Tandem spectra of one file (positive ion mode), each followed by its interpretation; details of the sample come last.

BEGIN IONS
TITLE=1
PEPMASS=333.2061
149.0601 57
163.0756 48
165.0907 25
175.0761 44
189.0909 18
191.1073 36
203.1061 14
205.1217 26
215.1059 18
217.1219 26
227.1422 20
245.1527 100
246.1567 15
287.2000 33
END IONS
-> [M+H]+ of C20H28O4; best candidate, uncertain: Carnosic acid, CC(C)c1cc2c(c(O)c1O)C1(C(=O)O)CCCC(C)(C)C1CC2. (p = 0.52). Eluted at 9.3 min.
Chance of each structure for C20H28O4 [M+H]+: 52% Carnosic acid, CC(C)c1cc2c(c(O)c1O)C1(C(=O)O)CCCC(C)(C)C1CC2; 9% CC(C)c1cc(O)c2c(c1O)CCC1C(C)(C)CCCC21C(=O)O; 9% CC(C)c1cc2c(c(O)c1O)C1(OC=O)CCCC(C)(C)C1CC2; 30% other
Fragment ions: 287.2000 C19H27O2+ (CH2O2 lost); 245.1527 C16H21O2+ (C4H8O2 lost); 227.1422 C16H19O+; 217.1219 C14H17O2+; 215.1059 C14H15O2+; 205.1217 C13H17O2+; 203.1061 C13H15O2+; 191.1073 C12H15O2+; 189.0909 C12H13O2+; 175.0761 C11H11O2+; 165.0907 C10H13O2+; 163.0756 C10H11O2+; 149.0601 C9H9O2+

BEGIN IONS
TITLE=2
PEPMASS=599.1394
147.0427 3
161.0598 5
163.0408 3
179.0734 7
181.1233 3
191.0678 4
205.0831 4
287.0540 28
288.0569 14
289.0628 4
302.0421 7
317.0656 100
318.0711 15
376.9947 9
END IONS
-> Ion formula probably C29H27O14+. (p = 0.63). Eluted at 4.4 min.
Fragment ions: 317.0656 C16H13O7+; 287.0540 C15H11O6+; 161.0598 C10H9O2+

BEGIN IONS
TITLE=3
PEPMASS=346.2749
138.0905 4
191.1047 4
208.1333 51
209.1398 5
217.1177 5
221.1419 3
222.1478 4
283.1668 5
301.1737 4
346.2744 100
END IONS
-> Candidate ion formulas, none certain: C22H36NO2+ (38% of fragment height). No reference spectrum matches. Eluted at 5.2 min.

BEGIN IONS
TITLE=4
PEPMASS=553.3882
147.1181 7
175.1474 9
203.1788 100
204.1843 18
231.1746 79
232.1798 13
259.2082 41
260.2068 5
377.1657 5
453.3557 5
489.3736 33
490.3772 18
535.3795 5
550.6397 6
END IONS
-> Ion formula probably C35H53O5+. (p = 0.76). Eluted at 8.7 min.
Chance of each structure: 13% Rehmannic acid, CC=C(C)C(=O)OC1CC(C)(C)CC2C3=CCC4C5(C)CCC(=O)C(C)(C)C5CCC4(C)C3(C)CCC12C(=O)O as [M+H]+; 4% CC(C)=CCCC1(C)C(CC=C(C)C)CC2(CC=C(C)C)C(=O)OC(CC=C(C)C)(C2=O)C1C(=O)C(=O)C(C)C as [M+H]+; 3% CC1(C)CCC2(C(=O)O)CCC3(C)C(=CCC4C5(C)CCC(OC6OCC(O)C(O)C6O)C(C)(C)C5CCC43C)C2C1 as [M+H-2H2O]+; 80% other
Fragment ions: 535.3795 C35H51O4+ (H2O lost); 489.3736 C34H49O2+ (CH2O2 + H2O lost); 231.1746 C16H23O+; 203.1788 C15H23+; 175.1474 C13H19+

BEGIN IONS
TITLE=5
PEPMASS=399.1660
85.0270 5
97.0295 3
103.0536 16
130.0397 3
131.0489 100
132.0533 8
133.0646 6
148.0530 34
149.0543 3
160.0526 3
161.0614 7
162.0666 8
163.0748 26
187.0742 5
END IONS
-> Ion formula probably C19H27O9+. A better scan would help confirm this. (p = 0.86). Eluted at 3.0 min.
Chance of each structure for C19H28O10 [M+H-H2O]+: 11% COc1cc(C=CCO)ccc1OC(CO)COC1OC(CO)C(O)C(O)C1O; 4% COc1cc(C=CCOC(CO)COC2OC(CO)C(O)C(O)C2O)ccc1O; 85% other
Fragment ions: 163.0748 C10H11O2+; 133.0646 C9H9O+; 131.0489 C9H7O+; 103.0536 C8H7+

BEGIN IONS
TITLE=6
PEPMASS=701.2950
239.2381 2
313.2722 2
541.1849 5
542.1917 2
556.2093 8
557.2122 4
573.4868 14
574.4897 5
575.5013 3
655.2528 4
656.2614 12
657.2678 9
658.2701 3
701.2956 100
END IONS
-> Ion formula probably C39H42N4NaO7+. This ion alone may not settle the call. Eluted at 9.5 min.

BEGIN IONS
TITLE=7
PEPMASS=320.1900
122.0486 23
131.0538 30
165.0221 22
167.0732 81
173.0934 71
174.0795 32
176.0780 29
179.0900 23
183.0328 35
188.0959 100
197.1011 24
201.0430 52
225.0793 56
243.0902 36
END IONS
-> No confident formula. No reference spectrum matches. Eluted at 4.8 min.

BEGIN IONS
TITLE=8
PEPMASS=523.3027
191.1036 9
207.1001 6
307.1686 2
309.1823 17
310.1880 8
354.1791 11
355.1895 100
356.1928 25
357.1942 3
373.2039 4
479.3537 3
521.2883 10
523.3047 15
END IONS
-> C30H44NaO6+; most likely C30H44O6 as [M+Na]+. No structure assigned. Class: Prenol lipids. (p = 0.82). Eluted at 8.4 min.
Chance of each structure for C30H44O6 [M+Na]+: 20% CCC1COC2C(C)OC(OCC34CC5C(C)CCC5C5(C=O)CC3C=C(C(C)C)C54C(=O)O)CC12; 80% other
Fragment ions: 523.3047 precursor; 355.1895 C22H27O4+; 354.1791 C20H27NaO4+•; 309.1823 C19H26NaO2+; 207.1001 C10H16NaO3+; 191.1036 C10H16NaO2+

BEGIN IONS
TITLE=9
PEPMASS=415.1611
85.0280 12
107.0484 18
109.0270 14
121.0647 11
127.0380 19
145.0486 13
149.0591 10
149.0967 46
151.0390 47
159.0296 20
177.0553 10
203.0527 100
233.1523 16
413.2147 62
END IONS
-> Small ions: 149.0967 C10H13O+, 121.0647 C8H9O+, 85.0280 C4H5O2+. No confident formula. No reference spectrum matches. Eluted at 3.7 min.

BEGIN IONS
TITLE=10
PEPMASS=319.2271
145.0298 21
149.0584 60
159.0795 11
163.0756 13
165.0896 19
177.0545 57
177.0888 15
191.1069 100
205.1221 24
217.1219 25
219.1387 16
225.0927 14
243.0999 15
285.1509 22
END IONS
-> C20H31O3+; most likely C20H30O3 as [M+H]+. No structure assigned. Class: Prenol lipids. (p = 0.81). Eluted at 6.4 min.
Chance of each structure for C20H30O3 [M+H]+: 23% CC(C)=CCCC(CO)C1CCC(C)c2c1cc(C)c(O)c2O; 4% CC(C)=CCCC(CO)C1CCC(C)c2c(O)cc(C)c(O)c21; 73% other
Fragment ions: 219.1387 C14H19O2+; 217.1219 C14H17O2+; 205.1221 C13H17O2+; 191.1069 C12H15O2+; 177.0545 C10H9O3+; 163.0756 C10H11O2+; 159.0795 C11H11O+

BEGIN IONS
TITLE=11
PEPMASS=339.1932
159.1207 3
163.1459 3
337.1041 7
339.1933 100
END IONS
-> Ion formula probably C20H28NaO3+. Eluted at 7.1 min.

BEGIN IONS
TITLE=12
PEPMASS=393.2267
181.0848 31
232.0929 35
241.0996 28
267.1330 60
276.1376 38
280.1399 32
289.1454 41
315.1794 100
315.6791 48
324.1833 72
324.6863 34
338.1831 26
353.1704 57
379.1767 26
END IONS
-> Ion formula probably C22H33O6+. A better scan would help confirm this. Some main peaks are unassigned, so the spectrum may be mixed. Eluted at 7.2 min.

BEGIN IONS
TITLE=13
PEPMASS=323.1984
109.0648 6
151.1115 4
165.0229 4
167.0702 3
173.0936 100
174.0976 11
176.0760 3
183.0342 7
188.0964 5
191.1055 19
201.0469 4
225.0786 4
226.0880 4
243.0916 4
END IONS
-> Ion formula probably C20H28NaO2+. (p = 0.84). Eluted at 4.8 min.
Fragment ions: 173.0936 C10H14NaO+; 151.1115 C10H15O+; 109.0648 C7H9O+

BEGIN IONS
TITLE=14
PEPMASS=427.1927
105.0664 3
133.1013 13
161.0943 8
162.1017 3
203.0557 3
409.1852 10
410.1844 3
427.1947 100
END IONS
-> Small ions: 133.1013 C10H13+, 105.0664 C3H9N2O2+. No confident formula. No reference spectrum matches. Eluted at 3.4 min.

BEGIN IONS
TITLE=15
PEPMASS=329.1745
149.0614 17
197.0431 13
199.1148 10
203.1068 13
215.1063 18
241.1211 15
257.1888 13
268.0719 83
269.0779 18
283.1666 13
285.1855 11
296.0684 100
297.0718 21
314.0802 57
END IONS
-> The ion is C20H25O4+. Some main peaks are unassigned, so the spectrum may be mixed. Eluted at 6.3 min.

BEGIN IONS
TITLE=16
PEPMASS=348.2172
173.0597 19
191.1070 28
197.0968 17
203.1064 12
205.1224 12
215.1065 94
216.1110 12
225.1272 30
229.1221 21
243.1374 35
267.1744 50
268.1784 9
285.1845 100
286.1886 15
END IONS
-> [M+NH4]+ of C20H26O4; probably Carnosol, CC(C)c1cc2c(c(O)c1O)C13CCCC(C)(C)C1CC2OC3=O or a near isomer. (p = 0.80). Eluted at 6.8 min.
Chance of each structure for C20H26O4 [M+NH4]+: 49% Carnosol, CC(C)c1cc2c(c(O)c1O)C13CCCC(C)(C)C1CC2OC3=O; 12% CC(C)c1cc(O)c2c(c1O)C1CC3C(C)(C)CCCC23C(=O)O1; 5% CC(C)c1c(O)cc2c(c1O)C1CC3C(C)(C)CCCC23C(=O)O1; 34% other
Fragment ions: 285.1845 C19H25O2+ (CH5NO2 lost); 267.1744 C19H23O+ (CH7NO3 lost); 243.1374 C16H19O2+; 229.1221 C15H17O2+; 215.1065 C14H15O2+; 205.1224 C13H17O2+; 203.1064 C13H15O2+; 191.1070 C12H15O2+; 173.0597 C11H9O2+

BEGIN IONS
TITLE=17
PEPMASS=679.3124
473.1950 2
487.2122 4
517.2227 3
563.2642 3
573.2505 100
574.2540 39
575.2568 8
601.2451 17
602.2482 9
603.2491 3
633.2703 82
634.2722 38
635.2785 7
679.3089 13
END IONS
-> C39H43N4O7+; most likely C39H42N4O7 as [M+H]+. No structure assigned. (p = 0.70). Eluted at 9.5 min.
Fragment ions: 679.3089 precursor; 633.2703 C37H37N4O6+ (C2H6O lost); 601.2451 C36H33N4O5+ (C3H10O2 lost); 573.2505 C35H33N4O4+

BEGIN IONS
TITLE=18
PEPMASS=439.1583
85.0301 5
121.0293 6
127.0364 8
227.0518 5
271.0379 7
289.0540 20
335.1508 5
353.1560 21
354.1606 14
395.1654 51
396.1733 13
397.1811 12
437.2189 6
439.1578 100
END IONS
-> The ion is C19H28NaO10+. This ion alone may not settle the call. Eluted at 3.9 min.

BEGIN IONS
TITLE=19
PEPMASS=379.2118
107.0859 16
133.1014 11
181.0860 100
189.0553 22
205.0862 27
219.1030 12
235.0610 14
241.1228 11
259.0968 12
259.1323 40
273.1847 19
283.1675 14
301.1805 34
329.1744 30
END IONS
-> Ion formula probably C21H31O6+. (p = 0.54). Eluted at 6.8 min.
Fragment ions: 329.1744 C20H25O4+ (CH6O2 lost); 301.1805 C19H25O3+ (C2H6O3 lost); 273.1847 C18H25O2+; 259.1323 C16H19O3+; 235.0610 C12H11O5+; 205.0862 C12H13O3+; 189.0553 C11H9O3+; 181.0860 C10H13O3+; 133.1014 C10H13+; 107.0859 C8H11+

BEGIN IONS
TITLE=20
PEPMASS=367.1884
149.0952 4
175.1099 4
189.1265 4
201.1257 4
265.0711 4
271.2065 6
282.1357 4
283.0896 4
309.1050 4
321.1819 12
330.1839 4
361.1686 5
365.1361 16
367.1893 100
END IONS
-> Ion formula probably C21H28NaO4+. Eluted at 7.3 min.

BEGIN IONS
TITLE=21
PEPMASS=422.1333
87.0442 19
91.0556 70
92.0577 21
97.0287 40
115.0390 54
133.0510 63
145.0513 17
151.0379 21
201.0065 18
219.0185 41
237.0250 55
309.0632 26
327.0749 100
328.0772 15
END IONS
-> Small ions: 145.0513 C7H5N4+, 133.0510 C6H5N4+, 115.0390 C5H7O3+, 97.0287 C5H5O2+, 87.0442 C4H7O2+. No confident formula. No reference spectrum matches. Eluted at 3.1 min.

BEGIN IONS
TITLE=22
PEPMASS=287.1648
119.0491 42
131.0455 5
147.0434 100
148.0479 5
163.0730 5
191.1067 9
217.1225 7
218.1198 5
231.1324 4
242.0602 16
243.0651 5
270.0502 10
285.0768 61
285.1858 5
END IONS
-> Ion formula probably C18H23O3+. (p = 0.81). Eluted at 6.2 min.
Fragment ions: 217.1225 C14H17O2+ (C4H6O lost); 191.1067 C12H15O2+ (C6H8O lost); 147.0434 C9H7O2+; 119.0491 C8H7O+

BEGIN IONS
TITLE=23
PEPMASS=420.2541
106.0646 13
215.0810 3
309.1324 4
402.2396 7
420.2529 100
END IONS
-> Ion formula probably C27H34NO3+. Eluted at 8.3 min.

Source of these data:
Source given for the study: food metagenome
Instrument: maXis
Study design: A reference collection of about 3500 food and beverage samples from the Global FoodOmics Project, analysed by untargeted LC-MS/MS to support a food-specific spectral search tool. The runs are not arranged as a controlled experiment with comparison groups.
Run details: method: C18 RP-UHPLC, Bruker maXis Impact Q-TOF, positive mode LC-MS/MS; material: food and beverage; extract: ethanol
Study: Global Foodomics dataset 3500
Tags: food
MassIVE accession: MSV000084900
